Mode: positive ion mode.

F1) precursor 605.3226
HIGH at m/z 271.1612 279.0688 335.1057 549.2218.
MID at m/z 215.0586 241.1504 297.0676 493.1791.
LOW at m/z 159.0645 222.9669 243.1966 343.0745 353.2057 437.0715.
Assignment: Ion formula C33H51O6P2+; adduct and structure open. This scan alone may not settle the call. Observed at 828 s.

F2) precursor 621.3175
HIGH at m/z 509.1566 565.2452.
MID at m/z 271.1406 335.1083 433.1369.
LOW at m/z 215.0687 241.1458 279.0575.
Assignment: Ion formula C33H51O7P2+; adduct and structure open. This scan alone may not settle the call. Observed at 804 s.

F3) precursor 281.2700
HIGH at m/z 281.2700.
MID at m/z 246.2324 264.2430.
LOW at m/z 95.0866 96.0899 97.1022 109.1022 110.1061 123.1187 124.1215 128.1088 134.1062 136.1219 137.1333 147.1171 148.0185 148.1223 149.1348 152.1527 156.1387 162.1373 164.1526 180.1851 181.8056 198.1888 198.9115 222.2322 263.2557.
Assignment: Best ion formula, uncertain: C18H34NO+. The selected precursor is its M+1 isotope peak. Observed at 833 s.

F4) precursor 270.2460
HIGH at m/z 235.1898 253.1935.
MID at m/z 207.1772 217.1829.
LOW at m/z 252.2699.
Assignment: Best ion formula, uncertain: C16H32NO2+. This scan alone may not settle the call. Some main peaks are unassigned, so the spectrum may be mixed. Observed at 776 s.

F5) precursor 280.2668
HIGH at m/z 245.2290 [C18H29+ (H2O + NH3 lost)] 263.2396 [C18H31O+ (NH3 lost)] 280.2664 [precursor].
MID at m/z 95.0865 [C7H11+] 97.1022 [C7H13+] 109.1023 [C8H13+] 114.0925 [C6H12NO+] 123.1180 [C9H15+] 149.1339 [C11H17+] 165.1655 [C12H21+].
LOW at m/z 100.0768 [C5H10NO+] 121.1024 [C9H13+] 128.1083 [C7H14NO+] 133.1025 [C10H13+] 135.1181 [C10H15+] 137.1338 [C10H17+] 142.1241 [C8H16NO+] 147.1182 [C11H15+] 151.1496 [C11H19+] 156.1399 [C9H18NO+] 161.1341 163.1498 [C12H19+] 170.1555 [C10H20NO+] 175.1498 179.1811 [C13H23+] 184.1712 [C11H22NO+ (C7H12 lost)] 189.1656 221.2287 [C16H29+ (C2H5NO lost)].
Assignment: A weak lead: FA 18:2 amide, C18H33NO, [M+H]+. Observed at 774 s.

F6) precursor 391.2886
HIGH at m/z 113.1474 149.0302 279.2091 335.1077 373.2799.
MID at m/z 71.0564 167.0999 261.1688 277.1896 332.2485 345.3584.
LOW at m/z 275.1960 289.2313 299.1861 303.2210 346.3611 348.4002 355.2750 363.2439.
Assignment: Ion formula C24H39O4+; adduct and structure open. This scan alone may not settle the call. Some main peaks are unassigned, so the spectrum may be mixed. Observed at 840 s.

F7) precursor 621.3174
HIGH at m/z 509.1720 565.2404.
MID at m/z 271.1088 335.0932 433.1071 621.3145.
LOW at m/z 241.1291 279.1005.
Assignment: Ion formula C33H51O7P2+; adduct and structure open. This scan alone may not settle the call. Some main peaks are unassigned, so the spectrum may be mixed. Observed at 868 s.

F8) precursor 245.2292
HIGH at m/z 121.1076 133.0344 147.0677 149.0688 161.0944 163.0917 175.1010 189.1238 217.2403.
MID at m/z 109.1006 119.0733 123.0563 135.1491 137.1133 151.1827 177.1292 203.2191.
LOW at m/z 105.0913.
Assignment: Best ion formula, uncertain: C18H29+. This scan alone may not settle the call. Some main peaks are unassigned, so the spectrum may be mixed. Observed at 888 s.

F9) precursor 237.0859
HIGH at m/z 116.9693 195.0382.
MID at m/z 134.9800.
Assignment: Likely calcium adduct ion: CaC8H21O3S+. Observed at 830 s.

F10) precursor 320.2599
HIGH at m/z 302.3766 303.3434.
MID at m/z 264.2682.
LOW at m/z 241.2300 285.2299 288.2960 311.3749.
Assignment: Best ion formula, uncertain: C20H34NO2+. This scan alone may not settle the call. Observed at 794 s.

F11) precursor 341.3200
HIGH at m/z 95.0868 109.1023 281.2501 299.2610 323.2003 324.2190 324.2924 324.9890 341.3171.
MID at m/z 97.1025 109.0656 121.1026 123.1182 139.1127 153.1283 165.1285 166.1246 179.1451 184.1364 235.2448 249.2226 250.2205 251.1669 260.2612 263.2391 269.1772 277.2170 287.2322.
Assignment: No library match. No formula scored well. Losses from the precursor: NH3 to 324.2924. Low-mass fragments fit 97.1025 C7H13+. Observed at 860 s.

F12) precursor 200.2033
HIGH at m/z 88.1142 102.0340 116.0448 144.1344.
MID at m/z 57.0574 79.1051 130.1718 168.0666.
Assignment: Best ion formula, uncertain: C12H26NO+. Observed at 793 s.

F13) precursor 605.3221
HIGH at m/z 271.1246 279.0769 335.1370 549.2110.
MID at m/z 215.0525 223.0221 241.0022 297.0582 493.2488.
LOW at m/z 158.9853 243.1331 353.1369 [C21H22O3P+] 587.4014.
Assignment: Likely Bis (2,4-di-tert-butylphenyl) pentaerythritol diphosphite, CC(C)(C)c1ccc(OP2OCC3(CO2)COP(Oc2ccc(C(C)(C)C)cc2C(C)(C)C)OC3)c(C(C)(C)C)c1 (C33H50O6P2, [M+H]+). Class: Benzene and substituted derivatives. This scan alone may not settle the call. Observed at 902 s.
Ranked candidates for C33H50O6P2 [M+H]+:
Bis (2,4-di-tert-butylphenyl) pentaerythritol diphosphite, CC(C)(C)c1ccc(OP2OCC3(CO2)COP(Oc2ccc(C(C)(C)C)cc2C(C)(C)C)OC3)c(C(C)(C)C)c1 0.73
other 0.27

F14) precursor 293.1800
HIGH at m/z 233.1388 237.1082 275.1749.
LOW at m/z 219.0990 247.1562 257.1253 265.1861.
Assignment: Best ion formula, uncertain: C17H25O4+. This scan alone may not settle the call. Some main peaks are unassigned, so the spectrum may be mixed. Observed at 847 s.

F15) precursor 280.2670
HIGH at m/z 245.2291 [C18H29+ (H2O + NH3 lost)] 263.2397 [C18H31O+ (NH3 lost)] 280.2666 [precursor].
MID at m/z 95.0866 [C7H11+] 97.1022 [C7H13+] 109.1024 [C8H13+] 123.1182 [C9H15+] 149.1341 [C11H17+] 165.1654 [C12H21+].
LOW at m/z 100.0767 [C5H10NO+] 111.1180 [C8H15+] 114.0926 [C6H12NO+] 121.1025 [C9H13+] 128.1083 [C7H14NO+] 133.1026 [C10H13+] 135.1182 [C10H15+] 137.1339 [C10H17+] 142.1241 [C8H16NO+] 147.1185 [C11H15+] 151.1497 [C11H19+] 156.1400 [C9H18NO+] 161.1342 163.1498 [C12H19+] 175.1499 179.1814 [C13H23+] 184.1714 [C11H22NO+ (C7H12 lost)] 198.1875 [C12H24NO+ (C6H10 lost)] 221.2288 [C16H29+ (C2H5NO lost)].
Assignment: Probably FA 18:2 amide, C18H33NO, as [M+H]+. Observed at 870 s.

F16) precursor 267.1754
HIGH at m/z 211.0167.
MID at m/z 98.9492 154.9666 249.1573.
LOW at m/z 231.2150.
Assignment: Best ion formula, uncertain: C12H28O4P+. This scan alone may not settle the call. Some main peaks are unassigned, so the spectrum may be mixed. Observed at 814 s.

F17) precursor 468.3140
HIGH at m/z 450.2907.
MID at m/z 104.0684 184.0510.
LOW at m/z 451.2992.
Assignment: Ion formula C22H47NO7P+; adduct and structure open. This scan alone may not settle the call. Some main peaks are unassigned, so the spectrum may be mixed. Observed at 852 s.

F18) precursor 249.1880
HIGH at m/z 193.1242 [C12H17O2+ (C4H8 lost)] 249.1874 [precursor].
LOW at m/z 95.0866 [C7H11+] 109.1023 [C8H13+] 121.1025 [C9H13+] 133.1025 [C10H13+] 137.0609 [C8H9O2+] 147.1184 [C11H15+] 151.1133 [C10H15O+ (C6H10O lost)] 161.0977 [C11H13O+ (C5H12O lost)] 203.1814 [C15H23+ (CH2O2 lost)] 217.0881 231.1763 [C16H23O+ (H2O lost)] 231.2131.
Assignment: C16H25O2+; most likely C16H24O2 as [M+H]+. No structure assigned. Observed at 804 s.

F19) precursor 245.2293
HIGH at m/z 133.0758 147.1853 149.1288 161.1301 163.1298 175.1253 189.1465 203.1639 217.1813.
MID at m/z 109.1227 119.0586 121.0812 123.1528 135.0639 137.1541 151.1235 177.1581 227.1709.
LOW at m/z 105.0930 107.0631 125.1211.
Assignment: Best ion formula, uncertain: C18H29+. This scan alone may not settle the call. Some main peaks are unassigned, so the spectrum may be mixed. Observed at 829 s.

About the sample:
Sample origin: Mus musculus
MS platform: LTQ Orbitrap Velos
Study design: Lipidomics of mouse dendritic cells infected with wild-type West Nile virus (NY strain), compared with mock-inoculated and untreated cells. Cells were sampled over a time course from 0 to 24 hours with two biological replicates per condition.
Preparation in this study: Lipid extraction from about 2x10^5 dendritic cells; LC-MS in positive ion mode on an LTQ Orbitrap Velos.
This injection: time: 12 h; material: dendritic cells; method: lipidomics, positive mode, LTQ Orbitrap Velos; treatment: West Nile virus wild type (WNV-NY)
Dataset: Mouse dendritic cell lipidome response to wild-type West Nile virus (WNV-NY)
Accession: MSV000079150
